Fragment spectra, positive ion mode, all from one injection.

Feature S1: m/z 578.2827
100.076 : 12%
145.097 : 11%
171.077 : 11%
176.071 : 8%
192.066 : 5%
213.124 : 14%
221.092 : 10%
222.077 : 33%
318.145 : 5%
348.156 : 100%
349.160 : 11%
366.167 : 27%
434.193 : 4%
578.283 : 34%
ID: Low-mass fragments fit 145.097 C6H13N2O2+, 100.076 C5H10NO+. No formula scored well. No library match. It comes off at 244 s.

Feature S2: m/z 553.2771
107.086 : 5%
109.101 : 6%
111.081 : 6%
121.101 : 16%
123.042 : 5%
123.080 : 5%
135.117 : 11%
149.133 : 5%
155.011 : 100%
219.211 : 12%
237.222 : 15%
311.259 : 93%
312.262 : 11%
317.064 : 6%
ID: Probably LPI 16:1, C25H47O12P, as [M+H-H2O]+. Estimated probability 0.71. It comes off at 422 s.
Peak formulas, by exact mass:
107.086 C8H11+
109.101 C8H13+
111.081 C7H11O+
121.101 C9H13+
123.080 C8H11O+
135.117 C10H15+
149.133 C11H17+
155.011 C3H8O5P+
219.211 C16H27+
237.222 C16H29O+
311.259 C19H35O3+
317.064 C9H18O10P+

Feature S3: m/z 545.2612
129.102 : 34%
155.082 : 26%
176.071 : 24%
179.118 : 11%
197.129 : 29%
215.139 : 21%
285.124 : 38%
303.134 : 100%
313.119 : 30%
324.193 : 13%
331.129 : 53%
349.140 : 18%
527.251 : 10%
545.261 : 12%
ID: Likely formula C27H36N4O8 ([M+H]+, ion C27H37N4O8+). Estimated probability 0.77. It comes off at 306 s.
Peak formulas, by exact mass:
129.102 C6H13N2O+
155.082 C7H11N2O2+
176.071 C10H10NO2+
179.118 C10H15N2O+
197.129 C10H17N2O2+
215.139 C10H19N2O3+
285.124 C16H17N2O3+
303.134 C16H19N2O4+
313.119 C17H17N2O4+
324.193 C16H26N3O4+
331.129 C17H19N2O5+
349.140 C17H21N2O6+
527.251 C27H35N4O7+ loss of H2O
545.261 C27H37N4O8+ precursor

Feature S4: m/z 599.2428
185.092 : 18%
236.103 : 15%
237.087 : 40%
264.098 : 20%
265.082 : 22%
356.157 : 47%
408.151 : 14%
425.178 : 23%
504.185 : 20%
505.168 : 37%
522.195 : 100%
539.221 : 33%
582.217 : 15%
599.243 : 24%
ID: Precursor loses NH3 to 582.217, C2H4O2 to 539.221. Tentative formulas, best first: C27H39N2O13+ (score 0.23, explains 96%); C31H39N2O8S+ (score 0.14, explains 100%). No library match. It comes off at 41 s.

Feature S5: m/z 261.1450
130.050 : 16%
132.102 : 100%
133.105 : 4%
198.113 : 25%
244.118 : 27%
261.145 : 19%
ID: [M+H]+ of C11H20N2O5; a weak lead is gamma-Glutamylleucine, CC(C)CC(NC(=O)CCC(N)C(=O)O)C(=O)O or something close to it. Class: Carboxylic acids and derivatives. Estimated probability 0.67. It comes off at 77 s.
Peak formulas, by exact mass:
130.050 C5H8NO3+
132.102 C6H14NO2+
198.113 C10H16NO3+ loss of CH5NO2
244.118 C11H18NO5+ loss of NH3
261.145 C11H21N2O5+ precursor
Ranked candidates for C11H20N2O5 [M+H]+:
gamma-Glutamylleucine, CC(C)CC(NC(=O)CCC(N)C(=O)O)C(=O)O: 0.67
gamma-Glu-Ile, CCC(C)C(NC(=O)CCC(N)C(=O)O)C(=O)O: 0.09
other: 0.24

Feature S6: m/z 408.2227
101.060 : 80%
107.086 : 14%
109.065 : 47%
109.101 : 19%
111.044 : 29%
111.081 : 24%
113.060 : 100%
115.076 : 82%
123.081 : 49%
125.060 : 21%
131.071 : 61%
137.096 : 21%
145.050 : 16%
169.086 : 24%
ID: Likely formula C18H30O9 ([M+NH4]+, ion C18H34NO9+). Estimated probability 0.76. It comes off at 276 s.
Peak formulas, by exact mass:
101.060 C5H9O2+
107.086 C8H11+
109.065 C7H9O+
109.101 C8H13+
111.044 C6H7O2+
111.081 C7H11O+
113.060 C6H9O2+
115.076 C6H11O2+
123.081 C8H11O+
125.060 C7H9O2+
131.071 C6H11O3+
137.096 C9H13O+
145.050 C6H9O4+
169.086 C9H13O3+

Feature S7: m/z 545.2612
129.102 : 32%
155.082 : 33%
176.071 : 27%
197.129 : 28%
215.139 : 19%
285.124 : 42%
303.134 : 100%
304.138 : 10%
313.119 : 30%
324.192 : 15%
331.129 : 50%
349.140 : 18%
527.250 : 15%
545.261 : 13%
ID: Likely formula C27H36N4O8 ([M+H]+, ion C27H37N4O8+). Estimated probability 0.77. It comes off at 311 s.
Peak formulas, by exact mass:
129.102 C6H13N2O+
155.082 C7H11N2O2+
176.071 C10H10NO2+
197.129 C10H17N2O2+
215.139 C10H19N2O3+
285.124 C16H17N2O3+
303.134 C16H19N2O4+
313.119 C17H17N2O4+
324.192 C16H26N3O4+
331.129 C17H19N2O5+
349.140 C17H21N2O6+
527.250 C27H35N4O7+ loss of H2O
545.261 C27H37N4O8+ precursor

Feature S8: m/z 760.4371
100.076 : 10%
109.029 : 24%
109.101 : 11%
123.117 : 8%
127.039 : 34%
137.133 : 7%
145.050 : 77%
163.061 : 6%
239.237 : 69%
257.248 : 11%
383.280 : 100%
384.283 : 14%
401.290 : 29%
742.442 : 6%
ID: Low-mass fragments fit 137.133 C10H17+, 127.039 C6H7O3+, 123.117 C9H15+, 109.101 C8H13+, 109.029 C6H5O2+, 100.076 C5H10NO+. No formula scored well. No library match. It comes off at 417 s.

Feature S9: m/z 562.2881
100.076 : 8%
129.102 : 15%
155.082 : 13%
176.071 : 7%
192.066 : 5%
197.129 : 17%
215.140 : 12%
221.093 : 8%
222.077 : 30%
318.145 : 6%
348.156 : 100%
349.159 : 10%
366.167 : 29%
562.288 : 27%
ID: Ion formula probably C27H40N5O8+. Estimated probability 0.81. It comes off at 251 s.
Peak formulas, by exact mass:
100.076 C5H10NO+
129.102 C6H13N2O+
155.082 C7H11N2O2+
176.071 C10H10NO2+
192.066 C10H10NO3+
197.129 C10H17N2O2+
215.140 C10H19N2O3+
221.093 C11H13N2O3+
318.145 C16H20N3O4+
348.156 C17H22N3O5+
366.167 C17H24N3O6+
562.288 C27H40N5O8+ precursor

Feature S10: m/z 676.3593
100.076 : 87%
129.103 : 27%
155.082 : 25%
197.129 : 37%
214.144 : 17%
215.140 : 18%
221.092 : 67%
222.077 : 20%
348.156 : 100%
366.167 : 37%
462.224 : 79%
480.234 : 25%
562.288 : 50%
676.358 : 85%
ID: Low-mass fragments fit 155.082 C7H11N2O2+, 129.103 C6H13N2O+, 100.076 C5H10NO+. No formula scored well. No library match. It comes off at 298 s.

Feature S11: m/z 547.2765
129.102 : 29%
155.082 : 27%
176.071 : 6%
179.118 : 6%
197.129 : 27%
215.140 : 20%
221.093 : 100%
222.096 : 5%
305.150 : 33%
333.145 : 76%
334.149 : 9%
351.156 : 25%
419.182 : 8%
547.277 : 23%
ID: Ion formula probably C27H39N4O8+. Another ion of the same compound would help confirm this. Estimated probability 0.56. It comes off at 299 s.
Peak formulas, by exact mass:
129.102 C6H13N2O+
155.082 C7H11N2O2+
176.071 C10H10NO2+
179.118 C10H15N2O+
197.129 C10H17N2O2+
215.140 C10H19N2O3+
221.093 C11H13N2O3+
305.150 C16H21N2O4+
333.145 C17H21N2O5+
351.156 C17H23N2O6+
419.182 C21H27N2O7+
547.277 C27H39N4O8+ precursor

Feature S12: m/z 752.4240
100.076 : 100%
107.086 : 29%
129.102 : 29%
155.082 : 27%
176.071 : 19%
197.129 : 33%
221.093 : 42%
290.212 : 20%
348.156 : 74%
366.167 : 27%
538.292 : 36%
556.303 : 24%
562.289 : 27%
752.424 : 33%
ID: Low-mass fragments fit 129.102 C6H13N2O+, 107.086 C8H11+, 100.076 C5H10NO+. No formula scored well. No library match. It comes off at 452 s.

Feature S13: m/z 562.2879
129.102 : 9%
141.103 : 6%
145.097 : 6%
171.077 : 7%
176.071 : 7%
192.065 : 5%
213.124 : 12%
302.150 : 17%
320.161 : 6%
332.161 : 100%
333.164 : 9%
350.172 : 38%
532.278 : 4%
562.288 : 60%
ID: Likely formula C27H39N5O8 ([M+H]+, ion C27H40N5O8+). Estimated probability 0.71. It comes off at 232 s.
Peak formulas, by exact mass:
129.102 C6H13N2O+
141.103 C7H13N2O+
145.097 C6H13N2O2+
171.077 C7H11N2O3+
176.071 C10H10NO2+
192.065 C10H10NO3+
213.124 C10H17N2O3+
302.150 C16H20N3O3+
320.161 C16H22N3O4+
332.161 C17H22N3O4+
350.172 C17H24N3O5+
562.288 C27H40N5O8+ precursor

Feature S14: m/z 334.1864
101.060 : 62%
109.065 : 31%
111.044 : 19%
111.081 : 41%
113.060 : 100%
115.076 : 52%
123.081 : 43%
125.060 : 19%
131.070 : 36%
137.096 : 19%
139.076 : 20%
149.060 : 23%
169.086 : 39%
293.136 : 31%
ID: Likely formula C15H24O7 ([M+NH4]+, ion C15H28NO7+). Estimated probability 0.87. It comes off at 279 s.
Peak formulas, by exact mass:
101.060 C5H9O2+
109.065 C7H9O+
111.044 C6H7O2+
111.081 C7H11O+
113.060 C6H9O2+
115.076 C6H11O2+
123.081 C8H11O+
125.060 C7H9O2+
131.070 C6H11O3+
137.096 C9H13O+
139.076 C8H11O2+
149.060 C9H9O2+
169.086 C9H13O3+

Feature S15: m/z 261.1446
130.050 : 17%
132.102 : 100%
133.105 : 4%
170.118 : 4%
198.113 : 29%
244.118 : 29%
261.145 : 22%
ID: [M+H]+ of C11H20N2O5; a weak lead is gamma-Glutamylleucine, CC(C)CC(NC(=O)CCC(N)C(=O)O)C(=O)O or something close to it. Class: Carboxylic acids and derivatives. Estimated probability 0.67. It comes off at 61 s.
Peak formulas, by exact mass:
130.050 C5H8NO3+
132.102 C6H14NO2+
198.113 C10H16NO3+ loss of CH5NO2
244.118 C11H18NO5+ loss of NH3
261.145 C11H21N2O5+ precursor
Ranked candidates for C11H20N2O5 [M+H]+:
gamma-Glutamylleucine, CC(C)CC(NC(=O)CCC(N)C(=O)O)C(=O)O: 0.67
gamma-Glu-Ile, CCC(C)C(NC(=O)CCC(N)C(=O)O)C(=O)O: 0.09
other: 0.24

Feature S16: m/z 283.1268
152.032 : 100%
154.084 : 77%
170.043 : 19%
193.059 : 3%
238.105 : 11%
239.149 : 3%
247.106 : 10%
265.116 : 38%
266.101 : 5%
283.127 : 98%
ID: [M+Na]+ of C11H20N2O5; a weak lead is gamma-Glutamylleucine, CC(C)CC(NC(=O)CCC(N)C(=O)O)C(=O)O or something close to it. Class: Carboxylic acids and derivatives. Estimated probability 0.54. It comes off at 58 s.
Peak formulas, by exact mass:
152.032 C5H7NNaO3+
154.084 C6H13NNaO2+
170.043 C5H9NNaO4+
238.105 C10H17NNaO4+ loss of CH3NO
265.116 C11H18N2NaO4+ loss of H2O
266.101 C11H17NNaO5+ loss of NH3
283.127 C11H20N2NaO5+ precursor
Ranked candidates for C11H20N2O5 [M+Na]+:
gamma-Glutamylleucine, CC(C)CC(NC(=O)CCC(N)C(=O)O)C(=O)O: 0.15
gamma-Glu-Ile, CCC(C)C(NC(=O)CCC(N)C(=O)O)C(=O)O: 0.05
other: 0.80

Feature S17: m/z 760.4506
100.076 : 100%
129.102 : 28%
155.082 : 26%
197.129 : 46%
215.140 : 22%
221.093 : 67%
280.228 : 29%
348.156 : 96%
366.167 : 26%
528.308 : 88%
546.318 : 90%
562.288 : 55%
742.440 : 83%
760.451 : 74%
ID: Precursor loses H2O to 742.440. Low-mass fragments fit 155.082 C7H11N2O2+, 129.102 C6H13N2O+, 100.076 C5H10NO+. No formula scored well. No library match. It comes off at 403 s.

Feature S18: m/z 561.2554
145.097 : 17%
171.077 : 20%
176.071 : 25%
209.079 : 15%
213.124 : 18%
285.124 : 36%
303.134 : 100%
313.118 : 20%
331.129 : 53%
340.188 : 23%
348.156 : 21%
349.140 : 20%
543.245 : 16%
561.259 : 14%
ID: Precursor loses H2O to 543.245. Low-mass fragments fit 145.097 C6H13N2O2+. Tentative formulas, best first: C27H37N4O9+ (score 0.21, explains 100%). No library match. It comes off at 301 s.

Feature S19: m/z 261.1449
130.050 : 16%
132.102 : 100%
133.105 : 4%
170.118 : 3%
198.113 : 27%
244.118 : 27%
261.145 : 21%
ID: [M+H]+ of C11H20N2O5; a weak lead is gamma-Glutamylleucine, CC(C)CC(NC(=O)CCC(N)C(=O)O)C(=O)O or something close to it. Class: Carboxylic acids and derivatives. Estimated probability 0.67. It comes off at 56 s.
Peak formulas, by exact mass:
130.050 C5H8NO3+
132.102 C6H14NO2+
198.113 C10H16NO3+ loss of CH5NO2
244.118 C11H18NO5+ loss of NH3
261.145 C11H21N2O5+ precursor
Ranked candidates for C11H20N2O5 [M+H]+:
gamma-Glutamylleucine, CC(C)CC(NC(=O)CCC(N)C(=O)O)C(=O)O: 0.67
gamma-Glu-Ile, CCC(C)C(NC(=O)CCC(N)C(=O)O)C(=O)O: 0.09
other: 0.24

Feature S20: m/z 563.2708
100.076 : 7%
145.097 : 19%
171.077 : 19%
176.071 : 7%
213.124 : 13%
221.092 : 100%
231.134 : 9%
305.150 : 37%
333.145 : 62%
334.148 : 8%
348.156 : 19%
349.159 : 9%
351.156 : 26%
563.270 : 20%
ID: Low-mass fragments fit 171.077 C7H11N2O3+, 100.076 C5H10NO+. No formula scored well. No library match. It comes off at 293 s.

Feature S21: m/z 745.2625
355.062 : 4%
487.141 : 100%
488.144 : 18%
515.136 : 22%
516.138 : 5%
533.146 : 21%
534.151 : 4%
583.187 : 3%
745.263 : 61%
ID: Tentative formulas, best first: C27H45N4O20+ (score 0.41, explains 100%). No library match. It comes off at 281 s.

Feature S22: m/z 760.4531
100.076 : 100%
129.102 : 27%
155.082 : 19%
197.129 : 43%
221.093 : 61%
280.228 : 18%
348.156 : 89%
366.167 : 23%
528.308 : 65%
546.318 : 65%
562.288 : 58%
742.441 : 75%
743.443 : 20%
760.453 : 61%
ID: Precursor loses H2O to 742.441. Low-mass fragments fit 155.082 C7H11N2O2+, 129.102 C6H13N2O+, 100.076 C5H10NO+. No formula scored well. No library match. It comes off at 407 s.

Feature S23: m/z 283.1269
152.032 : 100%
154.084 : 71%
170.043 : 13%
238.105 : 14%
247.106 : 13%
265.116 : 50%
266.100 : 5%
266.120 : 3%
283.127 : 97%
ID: [M+Na]+ of C11H20N2O5; a weak lead is gamma-Glutamylleucine, CC(C)CC(NC(=O)CCC(N)C(=O)O)C(=O)O or something close to it. Class: Carboxylic acids and derivatives. Estimated probability 0.54. It comes off at 66 s.
Peak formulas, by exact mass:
152.032 C5H7NNaO3+
154.084 C6H13NNaO2+
170.043 C5H9NNaO4+
238.105 C10H17NNaO4+ loss of CH3NO
265.116 C11H18N2NaO4+ loss of H2O
266.100 C11H17NNaO5+ loss of NH3
283.127 C11H20N2NaO5+ precursor
Ranked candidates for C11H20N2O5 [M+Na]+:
gamma-Glutamylleucine, CC(C)CC(NC(=O)CCC(N)C(=O)O)C(=O)O: 0.15
gamma-Glu-Ile, CCC(C)C(NC(=O)CCC(N)C(=O)O)C(=O)O: 0.05
other: 0.80

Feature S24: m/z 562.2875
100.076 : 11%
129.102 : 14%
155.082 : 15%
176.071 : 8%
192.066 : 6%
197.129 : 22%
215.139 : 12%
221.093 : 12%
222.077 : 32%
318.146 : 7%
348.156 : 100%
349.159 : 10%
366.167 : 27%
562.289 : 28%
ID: Ion formula probably C27H40N5O8+. Estimated probability 0.81. It comes off at 256 s.
Peak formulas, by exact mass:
100.076 C5H10NO+
129.102 C6H13N2O+
155.082 C7H11N2O2+
176.071 C10H10NO2+
192.066 C10H10NO3+
197.129 C10H17N2O2+
215.139 C10H19N2O3+
221.093 C11H13N2O3+
318.146 C16H20N3O4+
348.156 C17H22N3O5+
366.167 C17H24N3O6+
562.289 C27H40N5O8+ precursor

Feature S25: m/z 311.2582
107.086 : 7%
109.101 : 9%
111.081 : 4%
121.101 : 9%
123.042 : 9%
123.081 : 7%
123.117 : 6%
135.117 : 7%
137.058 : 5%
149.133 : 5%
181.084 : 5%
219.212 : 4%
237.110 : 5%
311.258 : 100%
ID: A weak lead: MG 16:1, C19H36O4, [M+H-H2O]+. Estimated probability 0.55. It comes off at 412 s.
Peak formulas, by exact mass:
107.086 C8H11+
109.101 C8H13+
111.081 C7H11O+
121.101 C9H13+
123.081 C8H11O+
123.117 C9H15+
135.117 C10H15+
149.133 C11H17+
219.212 C16H27+ loss of C3H8O3
311.258 C19H35O3+ precursor

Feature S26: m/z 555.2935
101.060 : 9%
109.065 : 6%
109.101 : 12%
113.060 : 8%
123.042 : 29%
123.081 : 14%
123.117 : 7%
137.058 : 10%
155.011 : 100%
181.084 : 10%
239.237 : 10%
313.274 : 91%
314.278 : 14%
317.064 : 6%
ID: A weak lead: LPI 16:0, C25H49O12P, [M+H-H2O]+. A better scan would help confirm this. Estimated probability 0.68. It comes off at 442 s.
Peak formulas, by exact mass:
101.060 C5H9O2+
109.065 C7H9O+
109.101 C8H13+
113.060 C6H9O2+
123.081 C8H11O+
123.117 C9H15+
155.011 C3H8O5P+
239.237 C16H31O+
313.274 C19H37O3+
317.064 C9H18O10P+

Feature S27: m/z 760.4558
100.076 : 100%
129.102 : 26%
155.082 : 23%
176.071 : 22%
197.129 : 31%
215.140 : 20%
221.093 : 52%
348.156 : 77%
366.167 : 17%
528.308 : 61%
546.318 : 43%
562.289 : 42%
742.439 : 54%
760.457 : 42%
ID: Low-mass fragments fit 129.102 C6H13N2O+, 100.076 C5H10NO+. No formula scored well. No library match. It comes off at 407 s.

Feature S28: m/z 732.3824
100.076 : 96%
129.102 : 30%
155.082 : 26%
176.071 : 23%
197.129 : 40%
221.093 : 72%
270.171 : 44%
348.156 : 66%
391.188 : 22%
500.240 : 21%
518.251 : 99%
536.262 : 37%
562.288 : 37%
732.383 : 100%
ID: Likely formula C36H53N5O11 ([M+H]+, ion C36H54N5O11+). A better scan would help confirm this. Estimated probability 0.71. It comes off at 344 s.
Peak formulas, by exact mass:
100.076 C5H10NO+
129.102 C6H13N2O+
155.082 C7H11N2O2+
176.071 C10H10NO2+
197.129 C10H17N2O2+
221.093 C11H13N2O3+
348.156 C17H22N3O5+
391.188 C20H27N2O6+
500.240 C26H34N3O7+
518.251 C26H36N3O8+
562.288 C27H40N5O8+
732.383 C36H54N5O11+ precursor

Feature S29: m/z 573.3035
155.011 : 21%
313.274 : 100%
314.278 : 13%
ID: Probably LPI 16:0, C25H49O12P, as [M+H]+. Estimated probability 0.90. It comes off at 437 s.
Peak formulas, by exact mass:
155.011 C3H8O5P+
313.274 C19H37O3+

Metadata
Source: Streptomyces sp.
MS platform: Q Exactive
Preparation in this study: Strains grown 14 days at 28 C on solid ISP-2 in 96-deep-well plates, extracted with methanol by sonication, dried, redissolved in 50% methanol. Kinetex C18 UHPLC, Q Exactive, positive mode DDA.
Study design: Culture extracts of about 100 Streptomyces strains grown on ISP-2 agar medium were profiled by untargeted LC-MS/MS to expand public MS/MS data on actinomycete natural products. The design is a survey of many strains, with no treatment comparison.
Time: 14 days
Extract: methanol
Material: culture extract
Medium: ISP-2 agar
Method: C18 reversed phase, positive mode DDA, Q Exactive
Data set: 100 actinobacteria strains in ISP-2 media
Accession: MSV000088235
